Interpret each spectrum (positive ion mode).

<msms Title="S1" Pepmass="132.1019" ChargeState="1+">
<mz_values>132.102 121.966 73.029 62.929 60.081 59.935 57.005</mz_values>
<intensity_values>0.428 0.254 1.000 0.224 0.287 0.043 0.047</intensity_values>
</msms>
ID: C6H14NO2+; most likely C6H14NO2 as [M]+. No structure assigned. Class: Organonitrogen compounds. Confidence 0.79. RT 599 s.
Annotated peaks: 60.081 C3H10N+ (loss of C3H4O2); 73.029 C3H5O2+ (loss of C3H9N); 132.102 C6H14NO2+ precursor
Structure candidates, most likely first: 2-formyloxyethyl(trimethyl)azanium, C[N+](C)(C)CCOC=O as [M]+ 0.26; Beta-alanine betaine, C[N+](C)(C)CCC(=O)[O-] as [M+H]+ 0.11; not listed 0.63

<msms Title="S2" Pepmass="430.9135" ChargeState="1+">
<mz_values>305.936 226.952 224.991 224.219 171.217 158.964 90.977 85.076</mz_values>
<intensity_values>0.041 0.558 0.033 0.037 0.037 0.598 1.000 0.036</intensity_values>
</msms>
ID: Probably not a sample metabolite as such: salt cluster ion, C6H6O12Na7+. Confidence 0.84. RT 604 s.

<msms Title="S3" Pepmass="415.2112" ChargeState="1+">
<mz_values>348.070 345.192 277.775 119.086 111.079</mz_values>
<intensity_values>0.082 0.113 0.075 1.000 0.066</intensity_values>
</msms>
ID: Ion formula C24H31O6+; adduct and structure open. Confidence 0.92. RT 617 s.
Annotated peaks: 119.086 C9H11+
Structure candidates, most likely first: Schizandrin, COc1cc2c(c(OC)c1OC)-c1c(cc(OC)c(OC)c1OC)CC(C)(O)C(C)C2 as [M+H-H2O]+ 0.30; Dimethyldibenzylidene sorbitol, Cc1ccc(C2OC3COC(c4ccc(C)c(C)c4)OC3C(C(O)CO)O2)cc1C as [M+H]+ 0.07; CCc1ccc(C2OC3COC(c4ccc(CC)cc4)OC3C(C(O)CO)O2)cc1 as [M+H]+ 0.03; not listed 0.60

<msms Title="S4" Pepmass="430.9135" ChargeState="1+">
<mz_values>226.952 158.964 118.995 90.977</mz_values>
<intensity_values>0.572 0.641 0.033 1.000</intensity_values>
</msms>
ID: Probably not a sample metabolite as such: salt cluster ion, C6H6O12Na7+. Confidence 0.84. RT 626 s.

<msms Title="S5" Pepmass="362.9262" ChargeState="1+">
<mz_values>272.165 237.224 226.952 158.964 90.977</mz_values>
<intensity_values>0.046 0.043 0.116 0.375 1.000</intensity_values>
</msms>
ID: Reads as inorganic or metal-containing ion. Confidence 0.80. RT 638 s.

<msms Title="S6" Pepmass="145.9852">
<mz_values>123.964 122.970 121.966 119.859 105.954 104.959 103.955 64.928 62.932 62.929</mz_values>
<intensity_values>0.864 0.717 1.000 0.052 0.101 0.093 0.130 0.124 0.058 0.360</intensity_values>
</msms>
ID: Reads as inorganic or metal-containing ion. Confidence 0.80. RT 641 s.

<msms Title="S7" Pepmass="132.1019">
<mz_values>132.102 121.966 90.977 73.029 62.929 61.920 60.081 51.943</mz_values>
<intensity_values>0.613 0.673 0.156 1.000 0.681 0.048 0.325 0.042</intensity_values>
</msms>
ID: C6H14NO2+; most likely C6H14NO2 as [M]+. No structure assigned. RT 643 s.

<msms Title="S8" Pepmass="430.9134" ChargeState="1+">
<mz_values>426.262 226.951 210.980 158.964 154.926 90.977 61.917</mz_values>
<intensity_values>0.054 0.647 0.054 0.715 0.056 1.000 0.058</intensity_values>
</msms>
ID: Probably not a sample metabolite as such: salt cluster ion, C6H6O12Na7+. Confidence 0.84. RT 648 s.

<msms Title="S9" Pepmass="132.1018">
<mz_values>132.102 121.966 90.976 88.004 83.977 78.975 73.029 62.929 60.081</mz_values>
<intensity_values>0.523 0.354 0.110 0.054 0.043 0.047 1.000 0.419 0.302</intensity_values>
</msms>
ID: C6H14NO2+; most likely C6H14NO2 as [M]+. No structure assigned. Class: Organonitrogen compounds. Confidence 0.80. RT 665 s.
Annotated peaks: 60.081 C3H10N+ (loss of C3H4O2); 73.029 C3H5O2+ (loss of C3H9N); 132.102 C6H14NO2+ precursor
Structure candidates, most likely first: 2-formyloxyethyl(trimethyl)azanium, C[N+](C)(C)CCOC=O as [M]+ 0.32; Beta-alanine betaine, C[N+](C)(C)CCC(=O)[O-] as [M+H]+ 0.11; not listed 0.57

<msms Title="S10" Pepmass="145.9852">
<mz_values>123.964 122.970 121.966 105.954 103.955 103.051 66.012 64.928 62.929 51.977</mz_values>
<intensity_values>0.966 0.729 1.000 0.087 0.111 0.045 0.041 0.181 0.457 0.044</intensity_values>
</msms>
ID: Reads as inorganic or metal-containing ion. Confidence 0.80. RT 670 s.

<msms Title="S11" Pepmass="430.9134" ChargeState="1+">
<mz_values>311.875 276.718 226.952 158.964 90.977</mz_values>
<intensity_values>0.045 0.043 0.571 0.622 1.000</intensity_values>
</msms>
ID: Probably not a sample metabolite as such: salt cluster ion, C6H6O12Na7+. Confidence 0.84. RT 671 s.

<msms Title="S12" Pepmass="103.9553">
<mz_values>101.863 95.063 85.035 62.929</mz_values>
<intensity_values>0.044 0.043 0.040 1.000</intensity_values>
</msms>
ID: Reads as inorganic or metal-containing ion. Confidence 0.65. RT 682 s.

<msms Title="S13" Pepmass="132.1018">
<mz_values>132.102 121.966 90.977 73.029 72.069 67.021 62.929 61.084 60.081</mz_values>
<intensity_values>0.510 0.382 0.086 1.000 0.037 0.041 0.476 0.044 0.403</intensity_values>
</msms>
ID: C6H14NO2+; most likely C6H14NO2 as [M]+. No structure assigned. Class: Organonitrogen compounds. Confidence 0.80. RT 687 s.
Annotated peaks: 60.081 C3H10N+ (loss of C3H4O2); 73.029 C3H5O2+ (loss of C3H9N); 132.102 C6H14NO2+ precursor
Structure candidates, most likely first: 2-formyloxyethyl(trimethyl)azanium, C[N+](C)(C)CCOC=O as [M]+ 0.32; Beta-alanine betaine, C[N+](C)(C)CCC(=O)[O-] as [M+H]+ 0.11; not listed 0.57

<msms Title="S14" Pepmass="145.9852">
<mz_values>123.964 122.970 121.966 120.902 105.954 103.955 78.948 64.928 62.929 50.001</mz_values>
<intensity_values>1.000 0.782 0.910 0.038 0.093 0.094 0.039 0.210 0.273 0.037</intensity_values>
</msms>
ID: Reads as inorganic or metal-containing ion. Confidence 0.80. RT 692 s.

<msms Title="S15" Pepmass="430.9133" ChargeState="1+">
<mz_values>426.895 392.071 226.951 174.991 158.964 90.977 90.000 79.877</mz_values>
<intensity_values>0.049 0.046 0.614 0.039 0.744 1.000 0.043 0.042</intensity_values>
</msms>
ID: Probably not a sample metabolite as such: salt cluster ion, C6H6O12Na7+. Confidence 0.84. RT 693 s.

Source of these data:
Mass spectrometer: Q Exactive
Run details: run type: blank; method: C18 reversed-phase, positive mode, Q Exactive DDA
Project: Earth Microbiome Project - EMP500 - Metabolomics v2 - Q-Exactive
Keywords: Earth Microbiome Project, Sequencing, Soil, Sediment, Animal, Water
